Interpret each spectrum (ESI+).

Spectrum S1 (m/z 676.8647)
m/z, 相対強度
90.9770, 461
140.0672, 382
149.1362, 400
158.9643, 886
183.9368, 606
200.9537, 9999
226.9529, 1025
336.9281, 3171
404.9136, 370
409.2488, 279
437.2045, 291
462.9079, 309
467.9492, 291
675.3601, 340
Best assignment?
Reads as inorganic or metal-containing ion. Confidence 0.80. It comes off at 420 s.

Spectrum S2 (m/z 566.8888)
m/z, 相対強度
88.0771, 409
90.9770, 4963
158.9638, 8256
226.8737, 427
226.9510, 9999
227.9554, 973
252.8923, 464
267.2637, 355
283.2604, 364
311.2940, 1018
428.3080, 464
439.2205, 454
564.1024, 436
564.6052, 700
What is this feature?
Reads as inorganic or metal-containing ion. Confidence 0.80. It comes off at 421 s.

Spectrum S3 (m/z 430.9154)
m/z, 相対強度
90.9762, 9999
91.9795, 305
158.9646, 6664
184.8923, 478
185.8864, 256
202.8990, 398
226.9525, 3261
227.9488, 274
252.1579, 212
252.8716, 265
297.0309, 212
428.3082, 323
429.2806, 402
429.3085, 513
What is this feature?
Reads as salt cluster ion (C6H6O12Na7+). Confidence 0.84. It comes off at 420 s.

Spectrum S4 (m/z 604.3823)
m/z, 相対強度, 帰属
128.9527, 423, 
158.9636, 313, 
200.9506, 3718, C3NNaO8+•
226.9511, 332, 
259.1411, 304, 
264.9122, 247, 
336.9330, 627, 
434.8927, 261, 
474.2397, 299, 
543.4823, 214, 
548.3112, 873, 
601.4761, 361, 
602.3658, 437, 
604.3817, 9999, C32H55NNaO8+ precursor
Which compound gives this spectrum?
Tentative composition C32H55NNaO8+. Confidence 0.55. It comes off at 421 s.

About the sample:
Mass spectrometer: maXis
Preparation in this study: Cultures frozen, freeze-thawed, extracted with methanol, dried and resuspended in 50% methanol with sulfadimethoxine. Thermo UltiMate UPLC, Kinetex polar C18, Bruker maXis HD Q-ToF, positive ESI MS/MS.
Run details: medium: reinforced clostridial medium with bile salts; time: 72 h anaerobic incubation; extract: methanol; strain: Propionibacterium acnes HL036PA3; method: polar C18 reverse phase, positive ESI, maXis Q-ToF; run type: medium control
Project: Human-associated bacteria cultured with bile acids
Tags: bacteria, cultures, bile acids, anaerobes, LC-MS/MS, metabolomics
